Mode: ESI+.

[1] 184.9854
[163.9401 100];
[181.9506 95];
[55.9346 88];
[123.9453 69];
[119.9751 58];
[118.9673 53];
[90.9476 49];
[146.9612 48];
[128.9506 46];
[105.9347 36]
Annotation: Reads as inorganic or metal-containing ion. Elutes at 5.1 min.

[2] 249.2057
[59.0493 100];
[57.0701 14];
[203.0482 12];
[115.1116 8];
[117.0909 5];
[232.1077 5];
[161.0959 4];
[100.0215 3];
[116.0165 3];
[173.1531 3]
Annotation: C13H29O4+; most likely C13H28O4 as [M+H]+. No structure assigned. Likely class: Organooxygen compounds. This scan alone may not settle the call. Elutes at 5.3 min.
Annotated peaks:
  117.0909: C6H13O2+
  115.1116: C7H15O+
  59.0493: C3H7O+
  57.0701: C4H9+
Candidates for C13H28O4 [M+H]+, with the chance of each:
  0.05 3-[3-(3-butoxypropoxy)propoxy]propan-1-ol, CCCCOCCCOCCCOCCCO
  0.03 Tripropylene glycol butyl ether, CCCCOC(CC)OC(C)COC(O)CC
  0.03 Tri(propylene glycol) butyl ether, CCCCOCC(C)OCC(C)OCC(C)O
  0.89 something else

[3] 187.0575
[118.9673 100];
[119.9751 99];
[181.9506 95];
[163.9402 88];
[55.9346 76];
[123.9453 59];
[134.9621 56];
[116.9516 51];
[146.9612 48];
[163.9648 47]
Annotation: Best ion formula, uncertain: C6H12NaO5+. This spectrum alone may not be enough to confirm it. Some main peaks are unassigned, so the spectrum may be mixed. Elutes at 5.4 min.

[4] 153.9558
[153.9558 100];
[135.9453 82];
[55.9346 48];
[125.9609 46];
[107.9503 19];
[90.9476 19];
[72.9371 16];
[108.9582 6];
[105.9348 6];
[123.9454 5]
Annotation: Likely iron adduct ion: FeC2H5NO2Na+. Elutes at 5.1 min.

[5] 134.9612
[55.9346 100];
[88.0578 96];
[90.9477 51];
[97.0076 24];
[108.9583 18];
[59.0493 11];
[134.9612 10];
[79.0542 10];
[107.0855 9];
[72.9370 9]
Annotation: Likely iron adduct ion: FeCH5NO3+. Elutes at 5.1 min.

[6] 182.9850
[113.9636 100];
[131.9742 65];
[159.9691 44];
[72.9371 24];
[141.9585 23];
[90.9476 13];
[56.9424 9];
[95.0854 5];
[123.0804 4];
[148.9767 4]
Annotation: Reads as inorganic or metal-containing ion. Elutes at 5.4 min.

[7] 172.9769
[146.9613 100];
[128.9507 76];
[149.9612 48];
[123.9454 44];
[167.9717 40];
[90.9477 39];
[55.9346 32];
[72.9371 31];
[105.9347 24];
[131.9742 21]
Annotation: Reads as inorganic or metal-containing ion. Elutes at 5.3 min.

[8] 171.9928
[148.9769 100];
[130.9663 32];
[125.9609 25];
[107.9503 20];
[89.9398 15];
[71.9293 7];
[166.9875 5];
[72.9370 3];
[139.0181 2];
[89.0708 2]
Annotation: Reads as inorganic or metal-containing ion. Elutes at 5.3 min.

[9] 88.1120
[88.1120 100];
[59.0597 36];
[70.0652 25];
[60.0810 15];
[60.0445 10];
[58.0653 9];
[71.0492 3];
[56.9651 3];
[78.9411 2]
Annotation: C5H14N+; most likely C5H13N as [M+H]+. No structure assigned. Elutes at 5.3 min.

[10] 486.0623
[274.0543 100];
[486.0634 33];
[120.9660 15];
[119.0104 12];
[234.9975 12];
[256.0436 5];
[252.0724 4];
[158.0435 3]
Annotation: [M+Na]+ of C14H18N5O11P, probably N(6)-(1,2-dicarboxyethyl)-AMP, O=C(O)CC(Nc1ncnc2c1ncn2C1OC(COP(=O)(O)O)C(O)C1O)C(=O)O. Likely class: Purine nucleotides. Elutes at 5.4 min.
Annotated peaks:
  486.0634: C14H18N5NaO11P+ precursor
  119.0104: C5H4NaO2+
Candidates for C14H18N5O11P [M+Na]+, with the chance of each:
  0.78 N(6)-(1,2-dicarboxyethyl)-AMP, O=C(O)CC(Nc1ncnc2c1ncn2C1OC(COP(=O)(O)O)C(O)C1O)C(=O)O
  0.22 something else

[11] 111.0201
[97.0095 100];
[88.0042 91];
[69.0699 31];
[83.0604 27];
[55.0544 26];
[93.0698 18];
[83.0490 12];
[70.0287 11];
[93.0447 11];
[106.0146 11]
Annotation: Formula: undetermined. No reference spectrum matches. Elutes at 5.3 min.

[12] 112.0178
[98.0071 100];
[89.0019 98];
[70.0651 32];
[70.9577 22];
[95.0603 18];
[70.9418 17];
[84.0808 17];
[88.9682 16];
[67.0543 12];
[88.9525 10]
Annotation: Formula: undetermined. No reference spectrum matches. Elutes at 5.5 min.

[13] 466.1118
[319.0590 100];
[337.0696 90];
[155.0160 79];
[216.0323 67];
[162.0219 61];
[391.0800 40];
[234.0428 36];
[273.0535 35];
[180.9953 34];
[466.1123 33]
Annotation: C16H24N3O11S+; most likely C16H23N3O11S as [M+H]+. No structure assigned. Likely class: Carboxylic acids and derivatives. Elutes at 5.3 min.
Annotated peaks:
  466.1123: C16H24N3O11S+ precursor
  391.0800: C14H19N2O9S+ (loss of C2H5NO2)
  337.0696: C11H17N2O8S+
  319.0590: C11H15N2O7S+
  273.0535: C10H13N2O5S+
  234.0428: C8H12NO5S+
  216.0323: C8H10NO4S+
  180.9953: C8H5O3S+
  162.0219: C5H8NO3S+
  155.0160: C7H7O2S+

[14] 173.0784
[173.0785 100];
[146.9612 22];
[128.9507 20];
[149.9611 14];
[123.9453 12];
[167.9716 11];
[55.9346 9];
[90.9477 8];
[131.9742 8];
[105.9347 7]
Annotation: Best ion formula, uncertain: C6H14NaO4+. This spectrum alone may not be enough to confirm it. Elutes at 5.4 min.

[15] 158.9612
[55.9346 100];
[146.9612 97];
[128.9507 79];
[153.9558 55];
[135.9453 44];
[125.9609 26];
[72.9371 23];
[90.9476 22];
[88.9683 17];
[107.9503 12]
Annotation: Reads as inorganic or metal-containing ion. Elutes at 5.0 min.

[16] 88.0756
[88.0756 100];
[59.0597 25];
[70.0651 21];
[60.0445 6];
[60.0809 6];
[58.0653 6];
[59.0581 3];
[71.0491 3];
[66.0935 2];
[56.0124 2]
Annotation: C4H10NO+; most likely C4H9NO as [M+H]+. No structure assigned. Elutes at 5.4 min.
Annotated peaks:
  88.0756: C4H10NO+ precursor
  71.0491: C4H7O+ (loss of NH3)
  70.0651: C4H8N+ (loss of H2O)
  60.0809: C3H10N+ (loss of CO)
  60.0445: C2H6NO+ (loss of C2H4)
  58.0653: C3H8N+ (loss of CH2O)
Candidates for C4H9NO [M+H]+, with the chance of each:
  0.20 3-ethylaziridin-2-ol, CCC1NC1O
  0.18 2-aminobut-3-en-2-ol, C=CC(C)(N)O
  0.09 3-amino-2-methylprop-2-en-1-ol, CC(=CN)CO
  0.53 something else

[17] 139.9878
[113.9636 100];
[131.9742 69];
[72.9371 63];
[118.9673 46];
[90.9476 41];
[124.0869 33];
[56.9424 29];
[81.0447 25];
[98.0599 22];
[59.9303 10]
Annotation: Reads as inorganic or metal-containing ion. Elutes at 5.4 min.

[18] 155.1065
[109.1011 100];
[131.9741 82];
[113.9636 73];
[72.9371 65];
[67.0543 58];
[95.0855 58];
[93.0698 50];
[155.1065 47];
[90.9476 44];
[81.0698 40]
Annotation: C9H15O2+; most likely C9H14O2 as [M+H]+. No structure assigned. Elutes at 5.1 min.
Annotated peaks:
  155.1065: C9H15O2+ precursor
  109.1011: C8H13+ (loss of CH2O2)
  95.0855: C7H11+ (loss of C2H4O2)
  93.0698: C7H9+ (loss of C2H6O2)
  81.0698: C6H9+ (loss of C3H6O2)
  67.0543: C5H7+ (loss of C4H8O2)

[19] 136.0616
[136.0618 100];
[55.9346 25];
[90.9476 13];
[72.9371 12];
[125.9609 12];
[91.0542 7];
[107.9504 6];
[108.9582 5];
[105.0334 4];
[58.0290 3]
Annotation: The ion is C5H6N5+. Elutes at 5.1 min.

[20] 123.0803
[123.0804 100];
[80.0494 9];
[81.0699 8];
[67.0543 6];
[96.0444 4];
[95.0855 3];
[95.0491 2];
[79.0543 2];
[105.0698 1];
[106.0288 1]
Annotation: C8H11O+; most likely C8H10O as [M+H]+. No structure assigned. Likely class: Phenols. Elutes at 5.3 min.
Annotated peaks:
  123.0804: C8H11O+ precursor
  105.0698: C8H9+ (loss of H2O)
  95.0855: C7H11+ (loss of CO)
  95.0491: C6H7O+ (loss of C2H4)
  81.0699: C6H9+ (loss of C2H2O)
  79.0543: C6H7+ (loss of C2H4O)
  67.0543: C5H7+ (loss of C3H4O)

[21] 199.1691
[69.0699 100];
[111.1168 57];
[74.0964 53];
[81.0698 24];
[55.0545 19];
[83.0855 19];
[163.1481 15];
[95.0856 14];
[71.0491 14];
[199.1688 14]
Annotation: C12H23O2+; most likely C12H22O2 as [M+H]+. No structure assigned. Elutes at 5.0 min.
Annotated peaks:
  199.1688: C12H23O2+ precursor
  163.1481: C12H19+ (loss of 2 H2O)
  111.1168: C8H15+ (loss of C4H8O2)
  95.0856: C7H11+
  83.0855: C6H11+
  81.0698: C6H9+
  71.0491: C4H7O+
  69.0699: C5H9+
  55.0545: C4H7+

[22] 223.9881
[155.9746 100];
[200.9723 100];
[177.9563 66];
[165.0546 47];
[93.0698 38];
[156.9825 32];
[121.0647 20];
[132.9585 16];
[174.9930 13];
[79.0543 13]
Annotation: Reads as inorganic or metal-containing ion. Elutes at 5.4 min.

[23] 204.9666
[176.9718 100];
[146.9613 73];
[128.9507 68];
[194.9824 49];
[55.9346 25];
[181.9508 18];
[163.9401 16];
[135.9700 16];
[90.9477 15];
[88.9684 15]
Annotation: Reads as inorganic or metal-containing ion. Elutes at 5.2 min.

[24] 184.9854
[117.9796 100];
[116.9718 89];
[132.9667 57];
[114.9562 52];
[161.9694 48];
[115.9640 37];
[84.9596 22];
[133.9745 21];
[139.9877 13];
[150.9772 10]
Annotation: Reads as inorganic or metal-containing ion. Elutes at 5.4 min.

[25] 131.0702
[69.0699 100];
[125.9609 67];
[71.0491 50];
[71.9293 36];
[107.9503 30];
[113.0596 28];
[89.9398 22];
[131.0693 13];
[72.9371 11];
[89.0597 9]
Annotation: [M+H]+ of C6H10O3; best candidate, uncertain: Mevalolactone, CC1(O)CCOC(=O)C1. Likely class: Lactones. Elutes at 5.4 min.
Annotated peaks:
  131.0693: C6H11O3+ precursor
  113.0596: C6H9O2+ (loss of H2O)
  89.0597: C4H9O2+ (loss of C2H2O)
  71.0491: C4H7O+ (loss of C2H4O2)
  69.0699: C5H9+ (loss of CH2O3)
Candidates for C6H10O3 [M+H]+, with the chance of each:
  0.53 Mevalolactone, CC1(O)CCOC(=O)C1
  0.47 something else

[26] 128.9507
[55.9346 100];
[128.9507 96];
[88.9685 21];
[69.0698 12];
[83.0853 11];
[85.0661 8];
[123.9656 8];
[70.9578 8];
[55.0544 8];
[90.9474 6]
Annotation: Likely iron adduct ion: FeC2H3NO2+. Elutes at 5.3 min.

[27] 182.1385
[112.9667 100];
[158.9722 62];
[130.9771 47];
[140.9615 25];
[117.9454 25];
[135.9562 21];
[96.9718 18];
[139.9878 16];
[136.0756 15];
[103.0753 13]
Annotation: Best ion formula, uncertain: C7H20NO4+. This spectrum alone may not be enough to confirm it. Some main peaks are unassigned, so the spectrum may be mixed. Elutes at 5.5 min.

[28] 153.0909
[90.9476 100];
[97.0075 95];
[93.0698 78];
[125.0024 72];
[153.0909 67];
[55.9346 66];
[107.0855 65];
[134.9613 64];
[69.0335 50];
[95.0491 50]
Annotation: The ion is C9H13O2+. Elutes at 5.2 min.
Annotated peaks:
  153.0909: C9H13O2+ precursor
  107.0855: C8H11+ (loss of CH2O2)
  95.0491: C6H7O+ (loss of C3H6O)
  93.0698: C7H9+ (loss of C2H4O2)
  69.0335: C4H5O+ (loss of C5H8O)

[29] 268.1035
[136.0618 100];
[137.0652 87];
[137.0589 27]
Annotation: [M+H]+ of C10H13N5O4; a weak lead is Adenosine, Nc1ncnc2c1ncn2C1OC(CO)C(O)C1O or something close to it. Likely class: Purine nucleosides. Elutes at 5.3 min.
Annotated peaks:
  136.0618: C5H6N5+
Candidates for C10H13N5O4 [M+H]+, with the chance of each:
  0.36 Adenosine, Nc1ncnc2c1ncn2C1OC(CO)C(O)C1O
  0.64 something else

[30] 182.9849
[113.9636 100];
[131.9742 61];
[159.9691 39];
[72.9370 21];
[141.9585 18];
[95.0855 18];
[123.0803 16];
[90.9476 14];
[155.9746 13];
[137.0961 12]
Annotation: Losses from the precursor: HCN to 155.9746. Formula: undetermined. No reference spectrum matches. Elutes at 5.1 min.

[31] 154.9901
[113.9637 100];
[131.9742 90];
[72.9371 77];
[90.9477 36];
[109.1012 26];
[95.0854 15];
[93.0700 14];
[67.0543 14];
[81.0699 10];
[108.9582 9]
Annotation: Reads as inorganic or metal-containing ion. Elutes at 5.3 min.

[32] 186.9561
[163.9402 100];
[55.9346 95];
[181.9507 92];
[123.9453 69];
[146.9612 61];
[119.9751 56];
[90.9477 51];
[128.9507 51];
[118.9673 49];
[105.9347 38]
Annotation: Reads as inorganic or metal-containing ion. Elutes at 5.3 min.

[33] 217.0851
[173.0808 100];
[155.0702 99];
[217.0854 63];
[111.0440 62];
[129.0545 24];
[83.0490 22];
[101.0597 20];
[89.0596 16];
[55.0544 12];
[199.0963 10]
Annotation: C13H13O3+; most likely C13H12O3 as [M+H]+. No structure assigned. Elutes at 5.5 min.

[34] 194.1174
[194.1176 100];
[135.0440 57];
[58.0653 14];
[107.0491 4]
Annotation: [M]+ of C11H16NO2; best candidate, uncertain: (4-carboxyphenyl)methyl-trimethylazanium, C[N+](C)(C)Cc1ccc(C(=O)O)cc1. Elutes at 5.3 min.
Annotated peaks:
  194.1176: C11H16NO2+ precursor
  135.0440: C8H7O2+ (loss of C3H9N)
  107.0491: C7H7O+ (loss of C4H9NO)
  58.0653: C3H8N+
Candidates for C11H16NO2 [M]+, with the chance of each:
  0.58 (4-carboxyphenyl)methyl-trimethylazanium, C[N+](C)(C)Cc1ccc(C(=O)O)cc1
  0.06 (3-carboxyphenyl)methyl-trimethylazanium, C[N+](C)(C)Cc1cccc(C(=O)O)c1
  0.36 something else

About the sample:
Sample origin: Komagataella phaffii
Acquired on: Q Exactive HF
Study design: Untargeted LC-MS/MS metabolomics of the yeast Komagataella phaffii measured in positive ion mode on a reverse phase column. The runs are three replicate injections with no treatment groups.
Method: reverse phase, positive mode, DDA, Q Exactive HF
Data set: Komagataella phaffii metabolites RP ACN
Tags: yeast, RP, metabolites
